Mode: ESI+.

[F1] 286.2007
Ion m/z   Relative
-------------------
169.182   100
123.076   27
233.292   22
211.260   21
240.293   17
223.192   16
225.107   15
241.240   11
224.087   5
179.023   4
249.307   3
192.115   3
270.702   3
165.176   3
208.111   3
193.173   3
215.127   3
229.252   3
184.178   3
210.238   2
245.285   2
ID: Ion formula probably C15H28NO4+. This scan alone may not settle the call. Retention time: 340 s.

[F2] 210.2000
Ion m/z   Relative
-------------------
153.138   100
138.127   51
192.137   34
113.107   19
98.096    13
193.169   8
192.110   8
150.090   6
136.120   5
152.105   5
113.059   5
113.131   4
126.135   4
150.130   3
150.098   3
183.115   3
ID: Unassigned. Retention time: 341 s.

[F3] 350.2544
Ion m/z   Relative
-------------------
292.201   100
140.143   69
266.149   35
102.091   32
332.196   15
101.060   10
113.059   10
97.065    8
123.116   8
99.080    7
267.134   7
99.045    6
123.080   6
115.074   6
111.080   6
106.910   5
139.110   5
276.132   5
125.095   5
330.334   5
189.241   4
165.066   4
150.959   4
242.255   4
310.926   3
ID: Low-mass fragments fit 140.143 C9H18N+, 123.116 C9H15+, 123.080 C8H11O+, 113.059 C6H9O2+, 102.091 C5H12NO+, 101.060 C5H9O2+, 97.065 C6H9O+. Retention time: 343 s.

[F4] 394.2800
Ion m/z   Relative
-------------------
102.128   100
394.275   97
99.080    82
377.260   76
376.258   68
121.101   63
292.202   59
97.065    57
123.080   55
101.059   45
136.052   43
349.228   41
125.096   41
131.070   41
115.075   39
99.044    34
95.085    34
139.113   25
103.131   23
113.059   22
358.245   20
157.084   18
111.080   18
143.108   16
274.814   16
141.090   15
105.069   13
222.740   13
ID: Low-mass fragments fit 131.070 C6H11O3+, 125.096 C8H13O+, 121.101 C9H13+, 115.075 C6H11O2+, 111.080 C7H11O+, 105.069 C8H9+, 102.128 C6H16N+, 99.080 C6H11O+, 99.044 C5H7O2+, 97.065 C6H9O+, 95.085 C7H11+. Retention time: 349 s.

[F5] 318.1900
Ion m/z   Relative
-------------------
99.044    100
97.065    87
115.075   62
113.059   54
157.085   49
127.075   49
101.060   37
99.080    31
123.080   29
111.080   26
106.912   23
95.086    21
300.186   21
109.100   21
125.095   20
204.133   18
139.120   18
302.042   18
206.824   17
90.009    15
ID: Ion formula probably C15H28NO6+. Retention time: 349 s.
Peak formulas, by exact mass: 95.086: C7H11+ | 97.065: C6H9O+ | 99.044: C5H7O2+ | 99.080: C6H11O+ | 101.060: C5H9O2+ | 109.100: C8H13+ | 111.080: C7H11O+ | 113.059: C6H9O2+ | 115.075: C6H11O2+ | 123.080: C8H11O+ | 127.075: C7H11O2+ | 157.085: C8H13O3+

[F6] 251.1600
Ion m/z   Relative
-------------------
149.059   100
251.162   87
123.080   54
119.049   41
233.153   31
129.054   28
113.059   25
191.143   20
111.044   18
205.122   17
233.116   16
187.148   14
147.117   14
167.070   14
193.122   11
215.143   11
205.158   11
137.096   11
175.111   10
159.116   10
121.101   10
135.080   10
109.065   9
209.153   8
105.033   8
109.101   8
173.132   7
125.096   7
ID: Low-mass fragments fit 129.054 C6H9O3+, 125.096 C8H13O+, 113.059 C6H9O2+, 109.101 C8H13+. Retention time: 350 s.

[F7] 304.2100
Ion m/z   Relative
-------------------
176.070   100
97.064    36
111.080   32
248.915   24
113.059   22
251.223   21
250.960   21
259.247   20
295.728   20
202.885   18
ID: Low-mass fragments fit 113.059 C6H9O2+, 111.080 C7H11O+. Retention time: 350 s.

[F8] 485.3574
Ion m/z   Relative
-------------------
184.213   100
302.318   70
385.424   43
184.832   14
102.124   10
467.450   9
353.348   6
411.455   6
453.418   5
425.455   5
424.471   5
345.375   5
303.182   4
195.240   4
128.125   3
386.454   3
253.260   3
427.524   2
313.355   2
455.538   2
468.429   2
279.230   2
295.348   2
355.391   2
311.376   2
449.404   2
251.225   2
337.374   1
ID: The ion is C26H49N2O6+. This scan alone may not settle the call. Much of the strong signal is not assigned to this ion. Retention time: 353 s.

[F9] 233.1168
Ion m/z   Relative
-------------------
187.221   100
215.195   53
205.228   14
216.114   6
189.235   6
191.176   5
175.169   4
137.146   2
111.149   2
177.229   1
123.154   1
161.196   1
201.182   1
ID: The ion is C14H17O3+. This scan alone may not settle the call. Much of the strong signal is not assigned to this ion. Retention time: 354 s.

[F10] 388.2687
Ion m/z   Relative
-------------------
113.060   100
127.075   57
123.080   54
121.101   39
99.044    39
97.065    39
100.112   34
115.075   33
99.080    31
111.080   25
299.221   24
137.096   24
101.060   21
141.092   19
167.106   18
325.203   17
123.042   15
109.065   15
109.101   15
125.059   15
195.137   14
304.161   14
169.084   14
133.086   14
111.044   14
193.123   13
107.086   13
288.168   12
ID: Low-mass fragments fit 137.096 C9H13O+, 133.086 C6H13O3+, 127.075 C7H11O2+, 123.080 C8H11O+, 121.101 C9H13+, 115.075 C6H11O2+, 113.060 C6H9O2+, 111.080 C7H11O+, 111.044 C6H7O2+, 109.101 C8H13+, 109.065 C7H9O+, 101.060 C5H9O2+, 100.112 C6H14N+, 99.080 C6H11O+, 99.044 C5H7O2+, 97.065 C6H9O+. Candidate ion formulas, none certain: C20H38NO6+ 0.30. Retention time: 354 s.

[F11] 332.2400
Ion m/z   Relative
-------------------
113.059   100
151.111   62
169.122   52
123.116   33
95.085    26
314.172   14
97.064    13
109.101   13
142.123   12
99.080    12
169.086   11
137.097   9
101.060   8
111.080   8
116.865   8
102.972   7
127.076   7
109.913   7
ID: Low-mass fragments fit 123.116 C9H15+, 113.059 C6H9O2+, 111.080 C7H11O+, 109.101 C8H13+, 101.060 C5H9O2+, 99.080 C6H11O+, 95.085 C7H11+. Retention time: 357 s.

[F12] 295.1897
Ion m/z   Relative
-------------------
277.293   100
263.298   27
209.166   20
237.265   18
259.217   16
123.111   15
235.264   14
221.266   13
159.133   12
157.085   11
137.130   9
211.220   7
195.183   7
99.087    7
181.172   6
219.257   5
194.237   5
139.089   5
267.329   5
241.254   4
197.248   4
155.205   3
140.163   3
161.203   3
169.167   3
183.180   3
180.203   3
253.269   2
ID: The ion is C17H27O4+. This scan alone may not settle the call. Much of the strong signal is not assigned to this ion. Retention time: 358 s.

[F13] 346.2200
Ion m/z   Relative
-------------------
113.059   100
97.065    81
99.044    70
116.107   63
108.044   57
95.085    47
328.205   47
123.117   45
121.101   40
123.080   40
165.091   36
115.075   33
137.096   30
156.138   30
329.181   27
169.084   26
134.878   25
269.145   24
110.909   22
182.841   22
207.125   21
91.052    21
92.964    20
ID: Low-mass fragments fit 137.096 C9H13O+, 123.117 C9H15+, 123.080 C8H11O+, 121.101 C9H13+, 116.107 C6H14NO+, 113.059 C6H9O2+, 99.044 C5H7O2+, 97.065 C6H9O+, 95.085 C7H11+. Candidate ion formulas, none certain: C17H32NO6+ 0.19. Retention time: 358 s.

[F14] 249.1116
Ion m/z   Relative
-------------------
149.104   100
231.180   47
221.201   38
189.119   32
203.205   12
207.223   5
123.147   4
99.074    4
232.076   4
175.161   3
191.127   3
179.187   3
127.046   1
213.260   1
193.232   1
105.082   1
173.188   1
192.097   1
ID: The ion is C14H17O4+. This scan alone may not settle the call. Much of the strong signal is not assigned to this ion. Retention time: 360 s.

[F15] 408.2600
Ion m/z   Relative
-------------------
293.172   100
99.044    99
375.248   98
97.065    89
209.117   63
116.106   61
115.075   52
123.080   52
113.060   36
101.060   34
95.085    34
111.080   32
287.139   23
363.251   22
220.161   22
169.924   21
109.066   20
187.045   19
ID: Low-mass fragments fit 123.080 C8H11O+, 115.075 C6H11O2+, 113.060 C6H9O2+, 111.080 C7H11O+, 99.044 C5H7O2+, 97.065 C6H9O+, 95.085 C7H11+. Retention time: 362 s.

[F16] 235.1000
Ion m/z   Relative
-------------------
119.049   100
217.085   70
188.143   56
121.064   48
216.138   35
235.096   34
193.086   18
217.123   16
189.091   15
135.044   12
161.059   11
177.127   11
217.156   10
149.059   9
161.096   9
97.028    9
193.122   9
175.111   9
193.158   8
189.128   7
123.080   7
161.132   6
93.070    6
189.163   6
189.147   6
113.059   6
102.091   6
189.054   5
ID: Low-mass fragments fit 113.059 C6H9O2+, 93.070 C7H9+. Retention time: 365 s.

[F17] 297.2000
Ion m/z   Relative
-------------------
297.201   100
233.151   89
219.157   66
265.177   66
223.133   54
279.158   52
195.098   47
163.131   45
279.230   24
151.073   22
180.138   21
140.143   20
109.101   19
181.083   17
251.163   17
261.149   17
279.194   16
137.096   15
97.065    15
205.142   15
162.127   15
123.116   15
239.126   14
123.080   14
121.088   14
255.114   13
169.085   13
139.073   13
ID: Low-mass fragments fit 162.127 C11H16N+, 140.143 C9H18N+, 137.096 C9H13O+, 123.116 C9H15+, 123.080 C8H11O+, 109.101 C8H13+, 97.065 C6H9O+. Retention time: 369 s.

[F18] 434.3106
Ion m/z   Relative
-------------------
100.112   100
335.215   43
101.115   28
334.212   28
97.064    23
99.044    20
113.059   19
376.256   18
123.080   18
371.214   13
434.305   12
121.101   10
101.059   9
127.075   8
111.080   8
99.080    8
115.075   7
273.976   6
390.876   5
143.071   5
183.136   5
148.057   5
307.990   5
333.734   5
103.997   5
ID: Low-mass fragments fit 143.071 C7H11O3+, 127.075 C7H11O2+, 123.080 C8H11O+, 121.101 C9H13+, 113.059 C6H9O2+, 100.112 C6H14N+, 99.080 C6H11O+, 99.044 C5H7O2+, 97.064 C6H9O+. Retention time: 370 s.

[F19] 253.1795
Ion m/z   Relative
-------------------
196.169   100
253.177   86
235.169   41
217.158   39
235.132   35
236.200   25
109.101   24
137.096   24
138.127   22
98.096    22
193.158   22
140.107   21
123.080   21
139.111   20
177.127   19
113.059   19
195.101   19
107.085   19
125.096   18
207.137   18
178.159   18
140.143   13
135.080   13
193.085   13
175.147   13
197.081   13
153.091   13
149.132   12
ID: C15H25O3+; most likely C15H24O3 as [M+H]+. No structure assigned. Retention time: 373 s.
Peak formulas, by exact mass: 107.085: C8H11+ | 109.101: C8H13+ | 113.059: C6H9O2+ | 123.080: C8H11O+ | 125.096: C8H13O+ | 135.080: C9H11O+ | 137.096: C9H13O+ | 139.111: C9H15O+ | 149.132: C11H17+ | 153.091: C9H13O2+ | 175.147: C13H19+ (loss of C2H6O3) | 177.127: C12H17O+ (loss of C3H8O2) | 193.158: C13H21O+ (loss of C2H4O2) | 195.101: C11H15O3+ (loss of C4H10) | 207.137: C13H19O2+ (loss of C2H6O) | 217.158: C15H21O+ (loss of 2 H2O) | 235.169: C15H23O2+ (loss of H2O) | 253.177: C15H25O3+ (precursor)

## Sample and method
Organism: Homo sapiens
Acquired on: LTQ Orbitrap Velos
Method: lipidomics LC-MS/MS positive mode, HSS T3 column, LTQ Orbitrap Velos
Treatment: icMERS-CoV infection
Time: 36 h
Material: primary human airway epithelial cells
Study: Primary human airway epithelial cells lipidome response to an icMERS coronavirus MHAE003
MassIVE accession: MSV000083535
